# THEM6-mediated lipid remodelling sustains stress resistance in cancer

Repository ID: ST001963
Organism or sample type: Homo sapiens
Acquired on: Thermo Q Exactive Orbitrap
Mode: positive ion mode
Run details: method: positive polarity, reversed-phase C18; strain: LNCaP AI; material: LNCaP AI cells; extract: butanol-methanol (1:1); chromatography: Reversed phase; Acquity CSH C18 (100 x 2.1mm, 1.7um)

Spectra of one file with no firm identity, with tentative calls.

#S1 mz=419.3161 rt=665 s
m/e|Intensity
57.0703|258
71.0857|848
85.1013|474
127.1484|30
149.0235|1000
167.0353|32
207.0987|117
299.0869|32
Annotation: Formula candidates: C26H43O4+ 0.88. The first would be C26H42O4 as [M+H]+. Under C26H43O4+: fragments: 149.0235 C8H5O3+, 85.1013 C6H13+, 71.0857 C5H11+, 57.0703 C4H9+. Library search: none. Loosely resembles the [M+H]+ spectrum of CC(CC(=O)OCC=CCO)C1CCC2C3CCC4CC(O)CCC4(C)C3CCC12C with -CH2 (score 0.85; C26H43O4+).

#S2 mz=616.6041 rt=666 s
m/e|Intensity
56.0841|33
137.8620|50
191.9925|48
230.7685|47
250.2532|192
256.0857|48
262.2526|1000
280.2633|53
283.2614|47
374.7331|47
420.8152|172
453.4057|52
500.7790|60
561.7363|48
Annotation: C41H78NO2+; most likely C41H79NO3 as [M+H-H2O]+. No structure assigned. This scan alone may not settle the call.
Assigned peaks: 280.2633 = C18H34NO+ | 262.2526 = C18H32N+ | 250.2532 = C17H32N+

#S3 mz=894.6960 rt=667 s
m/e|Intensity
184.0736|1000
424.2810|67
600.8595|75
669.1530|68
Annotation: Probably PC 44:4, C52H96NO8P, as [M+H]+.
Assigned peaks: 184.0736 = C5H15NO4P+

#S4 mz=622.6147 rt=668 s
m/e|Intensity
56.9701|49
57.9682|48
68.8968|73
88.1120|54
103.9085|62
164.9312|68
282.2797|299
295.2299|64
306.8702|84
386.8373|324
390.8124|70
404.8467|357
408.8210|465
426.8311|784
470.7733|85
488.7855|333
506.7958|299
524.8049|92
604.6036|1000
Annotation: Tentatively the lipid Cer 40:1;O2 (C40H79NO3, [M+H]+). Much of the strong signal is not assigned to this ion.

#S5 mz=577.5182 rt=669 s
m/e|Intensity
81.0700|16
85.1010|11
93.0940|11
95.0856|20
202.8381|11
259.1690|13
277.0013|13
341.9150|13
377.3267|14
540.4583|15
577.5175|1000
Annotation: Ion formula probably C37H69O4+. This scan alone may not settle the call.

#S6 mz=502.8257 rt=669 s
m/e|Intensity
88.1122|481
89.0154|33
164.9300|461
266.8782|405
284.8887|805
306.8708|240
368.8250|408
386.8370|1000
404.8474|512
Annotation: Reads as inorganic or metal-containing ion.

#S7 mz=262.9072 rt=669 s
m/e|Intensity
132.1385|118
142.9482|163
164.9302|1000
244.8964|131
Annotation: Reads as inorganic or metal-containing ion.

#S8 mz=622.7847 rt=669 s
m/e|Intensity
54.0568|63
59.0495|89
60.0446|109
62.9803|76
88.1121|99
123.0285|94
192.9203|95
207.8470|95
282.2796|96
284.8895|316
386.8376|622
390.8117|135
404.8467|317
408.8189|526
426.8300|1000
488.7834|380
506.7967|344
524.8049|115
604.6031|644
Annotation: Reads as inorganic or metal-containing ion.

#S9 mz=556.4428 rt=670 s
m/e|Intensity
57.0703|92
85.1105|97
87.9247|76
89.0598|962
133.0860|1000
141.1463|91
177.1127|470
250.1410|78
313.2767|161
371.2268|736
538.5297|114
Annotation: [M+NH4]+ of C28H58O9; probably Octaethylene glycol monododecyl ether, CCCCCCCCCCCCOCCOCCOCCOCCOCCOCCOCCOCCO or a near isomer. Likely class: Organooxygen compounds.
Ranked candidates for C28H58O9 [M+NH4]+: Octaethylene glycol monododecyl ether, CCCCCCCCCCCCOCCOCCOCCOCCOCCOCCOCCOCCO, p=0.74 | none of these, p=0.26
Assigned peaks: 371.2268 = C16H35O9+ | 177.1127 = C8H17O4+ | 133.0860 = C6H13O3+ | 89.0598 = C4H9O2+ | 57.0703 = C4H9+

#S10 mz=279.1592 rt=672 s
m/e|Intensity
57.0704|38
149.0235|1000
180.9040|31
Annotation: C16H23O4+; most likely C16H22O4 as [M+H]+. No structure assigned. Likely class: Benzene and substituted derivatives.
Ranked candidates for C16H22O4 [M+H]+: Dibutyl phthalate, CCCCOC(=O)c1ccccc1C(=O)OCCCC, p=0.47 | Octyl hydrogen phthalate, CCCCCCCCOC(=O)c1ccccc1C(=O)O, p=0.09 | Diisobutyl phthalate, CC(C)COC(=O)c1ccccc1C(=O)OCC(C)C, p=0.06 | Butyl isobutyl phthalate, CCCCOC(=O)c1ccccc1C(=O)OCC(C)C, p=0.05 | none of these, p=0.33
Assigned peaks: 149.0235 = C8H5O3+

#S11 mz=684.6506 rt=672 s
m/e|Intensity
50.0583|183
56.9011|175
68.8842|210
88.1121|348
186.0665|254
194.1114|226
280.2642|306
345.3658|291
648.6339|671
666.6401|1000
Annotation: C42H86NO5+; most likely C42H85NO5 as [M+H]+. No structure assigned.

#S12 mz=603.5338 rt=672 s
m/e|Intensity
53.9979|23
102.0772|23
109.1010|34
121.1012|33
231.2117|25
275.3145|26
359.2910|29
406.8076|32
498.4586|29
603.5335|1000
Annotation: Composition C39H71O4+; not identified further. This scan alone may not settle the call.

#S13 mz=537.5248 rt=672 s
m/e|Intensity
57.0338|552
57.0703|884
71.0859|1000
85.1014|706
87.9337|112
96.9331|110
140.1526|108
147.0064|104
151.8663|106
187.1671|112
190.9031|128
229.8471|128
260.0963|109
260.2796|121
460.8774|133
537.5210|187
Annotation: Formula candidates: C35H69O3+ 0.83. The first would be C35H68O3 as [M+H]+. Under C35H69O3+: fragments: 85.1014 C6H13+, 71.0859 C5H11+, 57.0703 C4H9+, 57.0338 C3H5O+. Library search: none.

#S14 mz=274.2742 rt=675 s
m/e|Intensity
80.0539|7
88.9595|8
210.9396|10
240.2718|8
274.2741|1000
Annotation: Ion formula probably C16H36NO2+.

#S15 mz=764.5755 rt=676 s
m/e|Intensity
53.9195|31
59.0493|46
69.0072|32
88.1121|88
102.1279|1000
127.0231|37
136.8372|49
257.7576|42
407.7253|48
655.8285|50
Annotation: Low-mass fragments fit 102.1279 C6H16N+, 88.1121 C5H14N+. Formula: undetermined. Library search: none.

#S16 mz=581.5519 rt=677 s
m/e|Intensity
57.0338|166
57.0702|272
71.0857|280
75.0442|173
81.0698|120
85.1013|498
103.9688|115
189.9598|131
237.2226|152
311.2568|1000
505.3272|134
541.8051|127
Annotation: Ion formula probably C37H73O4+.
